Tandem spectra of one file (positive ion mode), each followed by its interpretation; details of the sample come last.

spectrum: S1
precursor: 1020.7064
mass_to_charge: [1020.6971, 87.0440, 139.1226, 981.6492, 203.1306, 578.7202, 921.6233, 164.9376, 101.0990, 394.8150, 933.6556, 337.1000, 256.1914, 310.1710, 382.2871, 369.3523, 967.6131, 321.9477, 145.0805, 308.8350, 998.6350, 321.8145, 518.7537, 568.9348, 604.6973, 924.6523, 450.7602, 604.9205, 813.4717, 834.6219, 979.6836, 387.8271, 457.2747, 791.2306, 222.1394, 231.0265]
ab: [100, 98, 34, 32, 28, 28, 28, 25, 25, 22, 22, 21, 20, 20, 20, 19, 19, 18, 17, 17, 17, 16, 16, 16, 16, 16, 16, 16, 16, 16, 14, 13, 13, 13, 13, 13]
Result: By mass alone: 139.1226 C8H15N2+, 87.0440 C4H7O2+. Observed at 7.5 min.

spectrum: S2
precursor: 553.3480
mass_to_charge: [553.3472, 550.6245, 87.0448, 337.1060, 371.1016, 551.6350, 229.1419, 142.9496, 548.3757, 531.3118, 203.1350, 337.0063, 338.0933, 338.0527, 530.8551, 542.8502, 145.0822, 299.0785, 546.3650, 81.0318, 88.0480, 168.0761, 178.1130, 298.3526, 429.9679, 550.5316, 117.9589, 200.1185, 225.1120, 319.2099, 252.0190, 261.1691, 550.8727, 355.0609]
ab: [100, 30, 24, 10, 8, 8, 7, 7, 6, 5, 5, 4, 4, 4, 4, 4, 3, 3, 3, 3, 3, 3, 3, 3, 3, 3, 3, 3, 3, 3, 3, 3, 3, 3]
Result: By mass alone: 168.0761 C7H10N3O2+, 87.0448 C4H7O2+. Observed at 7.6 min.

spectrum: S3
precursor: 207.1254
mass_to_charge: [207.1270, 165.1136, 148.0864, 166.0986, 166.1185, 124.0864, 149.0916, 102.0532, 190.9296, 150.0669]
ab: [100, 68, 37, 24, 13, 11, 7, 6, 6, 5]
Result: Precursor loses C2H2O to 165.1136. By mass alone: 148.0864 C8H10N3+, 124.0864 C6H10N3+. Observed at 7.7 min.

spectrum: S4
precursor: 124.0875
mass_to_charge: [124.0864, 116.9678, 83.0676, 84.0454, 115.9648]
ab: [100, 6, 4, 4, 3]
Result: Tentative composition C6H10N3+. This scan alone may not settle the call. Observed at 7.7 min.

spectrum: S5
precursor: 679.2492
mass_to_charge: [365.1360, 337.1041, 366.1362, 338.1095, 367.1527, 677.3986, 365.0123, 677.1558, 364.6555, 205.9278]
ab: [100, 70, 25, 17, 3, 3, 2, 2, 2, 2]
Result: Formula candidates: C35H39N2O12+ (75% of fragment height). Observed at 7.7 min.

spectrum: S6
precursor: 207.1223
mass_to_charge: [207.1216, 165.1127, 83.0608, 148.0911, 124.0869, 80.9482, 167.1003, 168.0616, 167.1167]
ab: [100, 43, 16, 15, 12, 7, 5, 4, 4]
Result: Precursor loses C2H2O to 165.1127. By mass alone: 83.0608 C4H7N2+. Observed at 7.7 min.

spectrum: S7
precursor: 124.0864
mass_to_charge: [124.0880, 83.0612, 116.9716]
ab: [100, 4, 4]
ion: ["C6H10N3+ precursor", "C4H7N2+ (loss of C2H3N)", null]
Result: The ion is C6H10N3+. This scan alone may not settle the call. Estimated probability 0.90. Observed at 7.8 min.

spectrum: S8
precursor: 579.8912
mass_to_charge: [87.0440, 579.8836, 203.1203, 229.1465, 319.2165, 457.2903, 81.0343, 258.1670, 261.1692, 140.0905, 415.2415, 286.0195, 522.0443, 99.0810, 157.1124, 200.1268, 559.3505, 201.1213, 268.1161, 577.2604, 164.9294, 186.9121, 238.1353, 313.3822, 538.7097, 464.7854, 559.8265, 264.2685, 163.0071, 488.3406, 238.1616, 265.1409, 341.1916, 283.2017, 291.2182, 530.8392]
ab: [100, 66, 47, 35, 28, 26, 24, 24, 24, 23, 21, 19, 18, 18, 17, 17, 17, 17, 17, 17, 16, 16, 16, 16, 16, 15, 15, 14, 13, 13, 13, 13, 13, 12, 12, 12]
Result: By mass alone: 99.0810 C6H11O+, 87.0440 C4H7O2+, 81.0343 C5H5O+. Observed at 7.8 min.

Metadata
MS platform: maXis
Run type: blank
Project: Danone fermentation study
